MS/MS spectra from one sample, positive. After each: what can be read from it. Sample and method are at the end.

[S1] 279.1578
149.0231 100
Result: Ion formula probably C16H23O4+. (p = 0.62). It comes off at 1099 s.
Ranked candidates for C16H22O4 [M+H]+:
- Dibutyl phthalate, CCCCOC(=O)c1ccccc1C(=O)OCCCC (0.11)
- not listed (0.89)
Peak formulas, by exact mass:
- m/z 149.0231 C8H5O3+ loss of C8H18O

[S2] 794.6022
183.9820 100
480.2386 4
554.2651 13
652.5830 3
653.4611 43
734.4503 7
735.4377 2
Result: Ion formula probably C46H85NO7P+. A better scan would help confirm this. Much of the strong signal is not assigned to this ion. It comes off at 1258 s.

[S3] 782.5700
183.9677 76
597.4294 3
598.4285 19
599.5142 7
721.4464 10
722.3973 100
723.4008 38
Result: Ion formula probably C44H81NO8P+. A better scan would help confirm this. Much of the strong signal is not assigned to this ion. It comes off at 1153 s.

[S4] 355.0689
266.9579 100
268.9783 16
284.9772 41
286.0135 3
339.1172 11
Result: Likely inorganic or metal-containing ion. (p = 0.65). It comes off at 1218 s.

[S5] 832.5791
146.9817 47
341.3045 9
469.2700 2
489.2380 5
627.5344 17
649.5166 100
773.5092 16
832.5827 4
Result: A weak lead: PC 38:4, C46H84NO8P, [M+Na]+. (p = 0.50). It comes off at 1243 s.
Peak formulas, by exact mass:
- m/z 832.5827 C46H84NNaO8P+ precursor
- m/z 773.5092 C43H75NaO8P+ loss of C3H9N
- m/z 627.5344 C41H71O4+
- m/z 489.2380 C25H39NaO6P+
- m/z 341.3045 C21H41O3+
- m/z 146.9817 C2H5NaO4P+

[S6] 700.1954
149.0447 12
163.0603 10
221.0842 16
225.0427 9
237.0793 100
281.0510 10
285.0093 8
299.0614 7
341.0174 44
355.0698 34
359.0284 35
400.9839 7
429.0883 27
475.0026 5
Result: By mass alone: 163.0603 C6H11O5+, 149.0447 C5H9O5+. No formula scored well. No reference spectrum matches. It comes off at 1163 s.

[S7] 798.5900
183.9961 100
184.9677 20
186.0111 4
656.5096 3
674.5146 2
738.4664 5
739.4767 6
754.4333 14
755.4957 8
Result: Ion formula probably C45H83NO8P+. What was isolated is the M+2 isotope of that ion. It comes off at 1184 s.

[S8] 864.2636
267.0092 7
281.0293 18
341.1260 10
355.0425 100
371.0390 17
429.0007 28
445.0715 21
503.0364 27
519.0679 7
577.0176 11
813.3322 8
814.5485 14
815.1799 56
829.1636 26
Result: Likely siloxane background ion. A better scan would help confirm this. (p = 0.93). It comes off at 1127 s.

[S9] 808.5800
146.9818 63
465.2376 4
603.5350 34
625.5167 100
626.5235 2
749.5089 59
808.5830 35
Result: Composition C44H84NNaO8P+; not identified further. Likely class: Glycerophospholipids. (p = 0.95). It comes off at 1247 s.
Peak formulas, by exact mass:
- m/z 808.5830 C44H84NNaO8P+ precursor
- m/z 749.5089 C41H75NaO8P+ loss of C3H9N
- m/z 603.5350 C39H71O4+
- m/z 146.9818 C2H5NaO4P+

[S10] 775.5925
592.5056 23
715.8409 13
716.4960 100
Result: Ion formula probably C42H84N2O8P+. A better scan would help confirm this. Much of the strong signal is not assigned to this ion. It comes off at 1161 s.

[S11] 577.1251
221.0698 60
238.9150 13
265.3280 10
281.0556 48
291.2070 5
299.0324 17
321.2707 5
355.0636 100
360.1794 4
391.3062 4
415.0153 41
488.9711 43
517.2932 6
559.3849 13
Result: Likely siloxane background ion. A better scan would help confirm this. (p = 0.93). It comes off at 1218 s.

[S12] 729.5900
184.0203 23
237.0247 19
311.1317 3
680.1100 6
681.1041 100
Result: Composition C41H82N2O6P+; not identified further. A better scan would help confirm this. Much of the strong signal is not assigned to this ion. It comes off at 1111 s.

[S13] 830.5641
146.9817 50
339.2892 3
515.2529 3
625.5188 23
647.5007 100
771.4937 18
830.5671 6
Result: Likely formula C46H82NO8P ([M+Na]+, ion C46H82NNaO8P+). Likely class: Glycerophospholipids. (p = 0.78). It comes off at 1127 s.
Peak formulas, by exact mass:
- m/z 830.5671 C46H82NNaO8P+ precursor
- m/z 771.4937 C43H73NaO8P+ loss of C3H9N
- m/z 625.5188 C41H69O4+
- m/z 146.9817 C2H5NaO4P+

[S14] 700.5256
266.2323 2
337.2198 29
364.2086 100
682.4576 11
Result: Composition C39H75NO7P+; not identified further. A better scan would help confirm this. It comes off at 1224 s.

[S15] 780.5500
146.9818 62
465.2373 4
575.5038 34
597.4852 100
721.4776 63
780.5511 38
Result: Likely formula C42H80NO8P ([M+Na]+, ion C42H80NNaO8P+). (p = 0.83). It comes off at 1129 s.
Peak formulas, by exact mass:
- m/z 780.5511 C42H80NNaO8P+ precursor
- m/z 721.4776 C39H71NaO8P+ loss of C3H9N
- m/z 575.5038 C37H67O4+
- m/z 146.9818 C2H5NaO4P+

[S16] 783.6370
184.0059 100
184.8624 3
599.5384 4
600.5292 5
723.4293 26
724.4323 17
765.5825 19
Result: Composition C45H88N2O6P+; not identified further. A better scan would help confirm this. It comes off at 1239 s.

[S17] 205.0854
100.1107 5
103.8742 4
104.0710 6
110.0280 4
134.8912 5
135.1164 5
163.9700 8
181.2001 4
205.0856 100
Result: Ion formula probably C12H13O3+. A better scan would help confirm this. It comes off at 1086 s.

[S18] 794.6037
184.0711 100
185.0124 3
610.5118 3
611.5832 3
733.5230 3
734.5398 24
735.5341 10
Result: Composition C46H85NO7P+; not identified further. It comes off at 1218 s.

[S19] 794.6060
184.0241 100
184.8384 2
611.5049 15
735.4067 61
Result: Composition C46H85NO7P+; not identified further. A better scan would help confirm this. It comes off at 1198 s.

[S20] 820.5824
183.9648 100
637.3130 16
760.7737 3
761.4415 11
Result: Ion formula probably C47H83NO8P+. It comes off at 1153 s.
Peak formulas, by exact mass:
- m/z 183.9648 C2H3NO7P+

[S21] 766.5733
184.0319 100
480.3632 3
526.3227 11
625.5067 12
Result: Ion formula probably C44H81NO7P+. A better scan would help confirm this. (p = 0.73). It comes off at 1173 s.
Peak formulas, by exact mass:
- m/z 625.5067 C40H67NO4+•

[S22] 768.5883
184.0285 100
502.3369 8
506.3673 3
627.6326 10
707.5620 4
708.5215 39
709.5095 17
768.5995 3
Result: Ion formula probably C44H83NO7P+. (p = 0.63). It comes off at 1208 s.
Peak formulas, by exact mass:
- m/z 184.0285 C8H9O3P+•

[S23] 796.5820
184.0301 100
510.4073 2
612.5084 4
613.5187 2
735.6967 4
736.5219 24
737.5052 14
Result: Ion formula probably C45H83NO8P+. It comes off at 1177 s.

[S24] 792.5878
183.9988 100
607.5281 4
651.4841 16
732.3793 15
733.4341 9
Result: Ion formula probably C46H83NO7P+. A better scan would help confirm this. It comes off at 1165 s.

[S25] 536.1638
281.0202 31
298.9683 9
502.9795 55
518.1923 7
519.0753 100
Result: Likely siloxane background ion. A better scan would help confirm this. (p = 0.93). It comes off at 1103 s.

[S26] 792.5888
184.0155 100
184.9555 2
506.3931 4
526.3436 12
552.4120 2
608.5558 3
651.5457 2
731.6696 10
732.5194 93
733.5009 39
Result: Ion formula probably C46H83NO7P+. A better scan would help confirm this. It comes off at 1191 s.

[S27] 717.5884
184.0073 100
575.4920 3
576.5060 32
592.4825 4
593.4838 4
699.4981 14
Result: Ion formula probably C40H82N2O6P+. It comes off at 1157 s.

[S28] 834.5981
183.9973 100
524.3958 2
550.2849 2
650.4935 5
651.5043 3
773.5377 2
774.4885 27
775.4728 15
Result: Ion formula probably C48H85NO8P+. A better scan would help confirm this. Much of the strong signal is not assigned to this ion. It comes off at 1204 s.

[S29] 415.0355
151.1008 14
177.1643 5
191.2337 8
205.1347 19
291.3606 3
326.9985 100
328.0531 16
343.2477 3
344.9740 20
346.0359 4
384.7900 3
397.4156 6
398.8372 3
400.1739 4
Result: Likely inorganic or metal-containing ion. A better scan would help confirm this. (p = 0.78). It comes off at 1109 s.

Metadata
Organism or sample type: Homo sapiens
Mass spectrometer: LTQ Velos ETD
Sample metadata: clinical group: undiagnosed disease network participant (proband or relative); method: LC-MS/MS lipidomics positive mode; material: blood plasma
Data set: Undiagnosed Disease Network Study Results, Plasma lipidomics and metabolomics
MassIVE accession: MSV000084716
